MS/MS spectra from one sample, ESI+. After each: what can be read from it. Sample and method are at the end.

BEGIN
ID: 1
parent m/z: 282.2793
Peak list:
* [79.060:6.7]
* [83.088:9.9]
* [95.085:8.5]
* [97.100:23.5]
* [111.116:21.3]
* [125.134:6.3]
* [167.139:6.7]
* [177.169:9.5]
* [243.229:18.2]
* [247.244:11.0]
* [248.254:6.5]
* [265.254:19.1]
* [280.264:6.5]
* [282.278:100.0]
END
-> Fragment formulas: 97.100 C7H13+, 95.085 C7H11+. Ion formula C18H36NO+; adduct and structure open. Retention time: 7.2 min.

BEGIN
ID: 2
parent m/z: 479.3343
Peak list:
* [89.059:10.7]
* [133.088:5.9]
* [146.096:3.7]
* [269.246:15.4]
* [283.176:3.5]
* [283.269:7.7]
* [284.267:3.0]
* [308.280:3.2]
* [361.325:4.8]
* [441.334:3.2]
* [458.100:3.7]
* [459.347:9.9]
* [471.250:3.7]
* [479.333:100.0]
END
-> Best ion formula, uncertain: C28H47O6+. This scan alone may not settle the call. Retention time: 7.3 min.

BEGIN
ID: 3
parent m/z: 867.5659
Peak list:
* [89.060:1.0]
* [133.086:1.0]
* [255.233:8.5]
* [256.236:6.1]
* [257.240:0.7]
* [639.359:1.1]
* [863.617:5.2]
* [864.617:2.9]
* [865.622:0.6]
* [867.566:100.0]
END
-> Best ion formula, uncertain: C42H84NaO16+. This ion alone may not settle the call. Retention time: 6.8 min.

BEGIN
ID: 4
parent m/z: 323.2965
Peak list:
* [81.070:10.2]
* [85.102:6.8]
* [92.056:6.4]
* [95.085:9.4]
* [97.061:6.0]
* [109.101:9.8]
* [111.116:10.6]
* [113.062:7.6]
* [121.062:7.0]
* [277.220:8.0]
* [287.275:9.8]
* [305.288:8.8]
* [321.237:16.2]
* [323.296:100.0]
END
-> Precursor loses 2 H2O to 287.275. Ion formula C21H39O2+; adduct and structure open. This scan alone may not settle the call. Retention time: 7.2 min.

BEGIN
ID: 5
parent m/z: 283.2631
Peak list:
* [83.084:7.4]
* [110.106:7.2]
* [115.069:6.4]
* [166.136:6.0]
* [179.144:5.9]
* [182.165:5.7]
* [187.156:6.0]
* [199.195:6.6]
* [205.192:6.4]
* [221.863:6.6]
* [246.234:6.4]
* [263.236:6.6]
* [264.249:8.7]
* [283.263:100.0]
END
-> Best ion formula, uncertain: C18H35O2+. Retention time: 7.3 min.

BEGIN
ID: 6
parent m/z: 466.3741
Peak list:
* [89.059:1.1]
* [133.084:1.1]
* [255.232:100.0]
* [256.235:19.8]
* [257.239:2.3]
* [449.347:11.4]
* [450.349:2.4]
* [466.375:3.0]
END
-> Precursor loses NH3 to 449.347. Main product ions: 449.347 C24H49O7+, 255.232 C16H31O2+. [M+NH4]+ of C24H48O7; a weak lead is CCCCCCCCCCCCCC(=O)OCCOCCOCCOCCOCCO or something close to it. Likely class: Fatty Acyls. (p = 0.67). Retention time: 7.0 min.
Candidates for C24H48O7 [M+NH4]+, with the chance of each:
- CCCCCCCCCCCCCC(=O)OCCOCCOCCOCCOCCO (0.67)
- none of these (0.33)

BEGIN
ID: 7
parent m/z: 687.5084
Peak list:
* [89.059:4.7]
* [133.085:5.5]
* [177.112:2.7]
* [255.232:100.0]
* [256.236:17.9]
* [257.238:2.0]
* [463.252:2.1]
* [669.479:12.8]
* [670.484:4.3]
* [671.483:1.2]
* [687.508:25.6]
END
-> C35H73O12+; most likely C35H72O12 as [M+H]+. No structure assigned. Likely class: Organooxygen compounds. The selected precursor is its M+2 isotope peak. (p = 0.71). Retention time: 6.9 min.

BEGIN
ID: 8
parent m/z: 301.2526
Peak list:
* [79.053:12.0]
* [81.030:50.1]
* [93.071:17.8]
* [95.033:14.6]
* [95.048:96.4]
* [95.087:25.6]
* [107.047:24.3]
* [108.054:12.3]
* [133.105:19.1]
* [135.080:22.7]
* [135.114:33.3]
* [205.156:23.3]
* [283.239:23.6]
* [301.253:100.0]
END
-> Ion formula C21H33O+; adduct and structure open. Retention time: 7.1 min.

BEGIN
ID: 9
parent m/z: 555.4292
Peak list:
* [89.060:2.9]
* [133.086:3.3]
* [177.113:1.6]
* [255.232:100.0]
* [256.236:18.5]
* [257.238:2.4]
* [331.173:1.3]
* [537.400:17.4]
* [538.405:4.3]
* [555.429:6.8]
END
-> Best ion formula, uncertain: C29H61O9+. The selected precursor is its M+2 isotope peak. (p = 0.70). Retention time: 6.9 min.

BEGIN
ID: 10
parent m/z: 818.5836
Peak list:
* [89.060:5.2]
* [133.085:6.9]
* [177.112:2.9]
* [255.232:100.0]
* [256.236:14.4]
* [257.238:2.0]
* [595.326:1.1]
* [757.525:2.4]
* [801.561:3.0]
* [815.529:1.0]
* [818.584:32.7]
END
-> Fragment formulas: 255.232 C16H31O2+, 133.085 C6H13O3+, 89.060 C4H9O2+. [M+NH4]+ of C40H80O15; probably CCCCCCCCCCCCCC(=O)OCCOCCOCCOCCOCCOCCOCCOCCOCCOCCOCCOCCOCCO or a near isomer. (p = 0.78). Retention time: 6.8 min.
Candidates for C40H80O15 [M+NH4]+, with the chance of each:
- CCCCCCCCCCCCCC(=O)OCCOCCOCCOCCOCCOCCOCCOCCOCCOCCOCCOCCOCCO (0.78)
- none of these (0.22)

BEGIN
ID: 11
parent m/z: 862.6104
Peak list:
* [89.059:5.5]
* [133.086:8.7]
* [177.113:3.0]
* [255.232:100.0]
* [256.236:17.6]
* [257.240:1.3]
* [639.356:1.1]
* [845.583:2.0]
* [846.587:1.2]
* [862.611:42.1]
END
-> Fragment formulas: 255.232 C16H31O2+, 133.086 C6H13O3+. [M+NH4]+ of C42H84O16; probably CCCCCCCCCCCCCC(=O)OCCOCCOCCOCCOCCOCCOCCOCCOCCOCCOCCOCCOCCOCCO or a near isomer. (p = 0.78). Retention time: 6.8 min.
Candidates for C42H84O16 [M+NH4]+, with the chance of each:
- CCCCCCCCCCCCCC(=O)OCCOCCOCCOCCOCCOCCOCCOCCOCCOCCOCCOCCOCCOCCO (0.78)
- none of these (0.22)

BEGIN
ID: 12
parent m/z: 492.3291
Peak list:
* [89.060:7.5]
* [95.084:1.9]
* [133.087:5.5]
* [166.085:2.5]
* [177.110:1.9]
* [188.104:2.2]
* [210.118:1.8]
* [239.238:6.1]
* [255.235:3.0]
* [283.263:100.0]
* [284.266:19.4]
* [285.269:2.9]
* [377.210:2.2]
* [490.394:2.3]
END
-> Best ion formula, uncertain: C28H46NO6+. This scan alone may not settle the call. (p = 0.77). Retention time: 7.4 min.

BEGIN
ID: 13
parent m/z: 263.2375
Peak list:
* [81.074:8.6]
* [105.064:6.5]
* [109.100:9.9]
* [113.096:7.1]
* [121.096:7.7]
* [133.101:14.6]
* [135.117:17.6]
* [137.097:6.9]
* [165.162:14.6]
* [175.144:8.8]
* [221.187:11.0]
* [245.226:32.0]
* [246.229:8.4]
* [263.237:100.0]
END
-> Precursor loses H2O to 245.226. Assigned ions: 245.226 C18H29+, 135.117 C10H15+. Ion formula C18H31O+; adduct and structure open. Retention time: 7.3 min.

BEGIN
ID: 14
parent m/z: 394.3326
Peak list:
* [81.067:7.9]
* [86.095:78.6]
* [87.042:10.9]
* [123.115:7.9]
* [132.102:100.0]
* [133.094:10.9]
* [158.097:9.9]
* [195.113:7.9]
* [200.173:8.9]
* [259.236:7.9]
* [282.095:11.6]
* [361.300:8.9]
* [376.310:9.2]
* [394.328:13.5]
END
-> Peaks explained: 158.097 C11H12N+, 132.102 C6H14NO2+. Tentatively the lipid FA 18:2 amide of leucine (C24H43NO3, [M+H]+). Retention time: 7.3 min.

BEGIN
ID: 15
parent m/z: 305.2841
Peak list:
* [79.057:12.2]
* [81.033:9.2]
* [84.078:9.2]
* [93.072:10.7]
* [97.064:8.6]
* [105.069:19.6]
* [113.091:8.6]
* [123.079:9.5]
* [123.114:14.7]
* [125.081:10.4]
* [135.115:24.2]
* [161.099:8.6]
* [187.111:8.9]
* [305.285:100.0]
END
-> Fragments: 123.079 C8H11O+, 105.069 C8H9+, 97.064 C6H9O+, 81.033 C5H5O+. Best ion formula, uncertain: C21H37O+. Retention time: 7.2 min.

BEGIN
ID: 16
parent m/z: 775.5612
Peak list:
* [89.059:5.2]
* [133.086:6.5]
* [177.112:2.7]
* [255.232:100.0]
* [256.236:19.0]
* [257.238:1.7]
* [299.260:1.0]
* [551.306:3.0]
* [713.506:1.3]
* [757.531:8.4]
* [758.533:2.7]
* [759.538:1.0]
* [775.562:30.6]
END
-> Best ion formula, uncertain: C39H81O14+. The selected precursor is its M+2 isotope peak. (p = 0.66). Retention time: 6.8 min.

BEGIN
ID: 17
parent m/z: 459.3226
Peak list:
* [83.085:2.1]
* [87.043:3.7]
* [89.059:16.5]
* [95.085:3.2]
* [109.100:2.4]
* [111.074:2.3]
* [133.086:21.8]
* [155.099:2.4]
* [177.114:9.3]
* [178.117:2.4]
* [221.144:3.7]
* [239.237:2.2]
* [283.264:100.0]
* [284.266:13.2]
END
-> Low-mass fragments fit 133.086 C6H13O3+, 89.059 C4H9O2+. Often a marker: 133.086 (polyethylene glycol unit), 89.059 (polyethylene glycol unit); isomers are possible. Retention time: 7.4 min.

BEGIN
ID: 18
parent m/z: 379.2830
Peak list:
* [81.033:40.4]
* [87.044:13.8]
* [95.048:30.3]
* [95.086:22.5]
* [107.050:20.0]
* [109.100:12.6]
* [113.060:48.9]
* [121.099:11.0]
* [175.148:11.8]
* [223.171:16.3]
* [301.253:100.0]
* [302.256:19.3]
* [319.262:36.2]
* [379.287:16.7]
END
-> Precursor loses C2H4O2 to 319.262. Fragments: 301.253 C21H33O+, 113.060 C6H9O2+. C23H39O4+; most likely C23H38O4 as [M+H]+. No structure assigned. (p = 0.84). Retention time: 7.1 min.
Candidates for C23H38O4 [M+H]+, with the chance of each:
- Persenone A, CCCCCC=CCC=CCCCCCC=CC(=O)CC(O)COC(C)=O (0.51)
- none of these (0.49)

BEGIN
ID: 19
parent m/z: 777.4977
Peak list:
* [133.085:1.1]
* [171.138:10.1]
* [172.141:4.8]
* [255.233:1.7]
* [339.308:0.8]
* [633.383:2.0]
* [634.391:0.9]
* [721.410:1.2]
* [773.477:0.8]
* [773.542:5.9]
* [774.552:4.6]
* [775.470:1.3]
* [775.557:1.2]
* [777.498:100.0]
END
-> Main product ions: 633.383 C30H58NaO12+, 255.233 C16H31O2+, 171.138 C10H19O2+, 133.085 C6H13O3+. Best ion formula, uncertain: C38H74NaO14+. Retention time: 7.0 min.

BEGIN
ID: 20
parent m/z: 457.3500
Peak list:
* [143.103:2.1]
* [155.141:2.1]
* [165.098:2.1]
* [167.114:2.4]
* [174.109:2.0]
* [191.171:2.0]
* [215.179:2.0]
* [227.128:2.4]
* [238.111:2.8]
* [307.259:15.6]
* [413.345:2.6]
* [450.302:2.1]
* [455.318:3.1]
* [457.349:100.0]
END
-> Best ion formula, uncertain: C26H49O6+. This scan alone may not settle the call. Retention time: 7.3 min.

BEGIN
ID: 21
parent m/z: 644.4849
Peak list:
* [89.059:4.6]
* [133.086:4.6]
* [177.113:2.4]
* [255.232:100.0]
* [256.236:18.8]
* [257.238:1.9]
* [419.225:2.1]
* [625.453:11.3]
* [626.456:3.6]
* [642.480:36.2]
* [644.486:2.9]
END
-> Best ion formula, uncertain: C34H71KNO7+. This ion alone may not settle the call. (p = 0.71). Retention time: 6.9 min.

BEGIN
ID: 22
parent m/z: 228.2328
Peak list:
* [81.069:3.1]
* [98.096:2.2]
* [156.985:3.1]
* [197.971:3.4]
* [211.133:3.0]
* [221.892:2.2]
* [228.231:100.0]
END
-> Best ion formula, uncertain: C14H30NO+. This scan alone may not settle the call. Retention time: 7.2 min.

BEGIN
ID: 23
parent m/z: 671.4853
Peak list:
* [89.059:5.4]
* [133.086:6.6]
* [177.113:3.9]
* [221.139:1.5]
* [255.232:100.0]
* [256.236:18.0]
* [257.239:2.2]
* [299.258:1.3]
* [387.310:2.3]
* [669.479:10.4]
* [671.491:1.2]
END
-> Best ion formula, uncertain: C36H72KO8+. (p = 0.70). Retention time: 6.9 min.
Candidates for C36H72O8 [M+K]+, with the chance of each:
- CCCCCCCCCCCCCC(=O)OCCOCCOCCOCCOCCOCCOCCCCCCCCCC (in silico) (0.17)
- none of these (0.83)

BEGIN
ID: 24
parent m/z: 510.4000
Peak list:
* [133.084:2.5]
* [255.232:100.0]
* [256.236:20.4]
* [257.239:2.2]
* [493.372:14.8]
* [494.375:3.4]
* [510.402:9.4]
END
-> Precursor loses NH3 to 493.372. Fragments: 493.372 C26H53O8+, 255.232 C16H31O2+. [M+NH4]+ of C26H52O8; a weak lead is CCCCCCCCCCCCCC(=O)OCCOCCOCCOCCOCCOCCO or something close to it. (p = 0.60). Retention time: 7.0 min.
Candidates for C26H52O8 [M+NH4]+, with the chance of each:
- CCCCCCCCCCCCCC(=O)OCCOCCOCCOCCOCCOCCO (0.60)
- none of these (0.40)

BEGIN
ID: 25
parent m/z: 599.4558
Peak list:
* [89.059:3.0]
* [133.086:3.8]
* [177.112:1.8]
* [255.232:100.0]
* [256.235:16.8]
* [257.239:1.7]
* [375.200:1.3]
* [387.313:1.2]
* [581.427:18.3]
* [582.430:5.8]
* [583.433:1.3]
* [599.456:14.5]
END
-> Best ion formula, uncertain: C31H65O10+. The selected precursor is its M+2 isotope peak. (p = 0.61). Retention time: 6.9 min.

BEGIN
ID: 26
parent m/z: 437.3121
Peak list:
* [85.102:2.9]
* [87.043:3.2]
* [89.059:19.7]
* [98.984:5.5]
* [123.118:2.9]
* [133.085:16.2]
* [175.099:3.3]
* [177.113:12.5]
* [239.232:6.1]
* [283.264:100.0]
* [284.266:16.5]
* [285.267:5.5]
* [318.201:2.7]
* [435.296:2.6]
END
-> Best ion formula, uncertain: C22H45O8+. This scan alone may not settle the call. (p = 0.77). Retention time: 7.4 min.

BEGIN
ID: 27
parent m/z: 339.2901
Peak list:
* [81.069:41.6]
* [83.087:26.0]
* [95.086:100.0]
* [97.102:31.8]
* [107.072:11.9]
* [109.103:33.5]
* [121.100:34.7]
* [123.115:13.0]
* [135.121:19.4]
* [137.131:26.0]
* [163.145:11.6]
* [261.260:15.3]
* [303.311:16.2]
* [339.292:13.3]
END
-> Peaks explained: 97.102 C7H13+, 95.086 C7H11+. Ion formula C21H39O3+; adduct and structure open. Retention time: 7.1 min.

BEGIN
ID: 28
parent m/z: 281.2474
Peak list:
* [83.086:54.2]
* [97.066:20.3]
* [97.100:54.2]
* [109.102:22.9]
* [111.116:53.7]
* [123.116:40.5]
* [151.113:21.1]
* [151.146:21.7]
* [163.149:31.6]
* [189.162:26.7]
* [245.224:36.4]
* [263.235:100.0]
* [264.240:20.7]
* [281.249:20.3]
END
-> Precursor loses H2O to 263.235. Ion formula C18H33O2+; adduct and structure open. This scan alone may not settle the call. Retention time: 7.3 min.

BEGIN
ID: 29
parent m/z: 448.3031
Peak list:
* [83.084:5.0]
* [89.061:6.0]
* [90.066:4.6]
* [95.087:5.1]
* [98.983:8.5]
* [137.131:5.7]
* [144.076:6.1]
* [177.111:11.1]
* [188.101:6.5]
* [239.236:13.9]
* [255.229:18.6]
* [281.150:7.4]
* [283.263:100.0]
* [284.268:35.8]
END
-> Best ion formula, uncertain: C26H42NO5+. This scan alone may not settle the call. (p = 0.80). Retention time: 7.4 min.

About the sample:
Organism: Homo sapiens
MS platform: maXis impact HD
Sample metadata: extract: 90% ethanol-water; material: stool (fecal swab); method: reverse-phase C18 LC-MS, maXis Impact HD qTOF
Data set: American Gut Phase 1 - Metabolomics
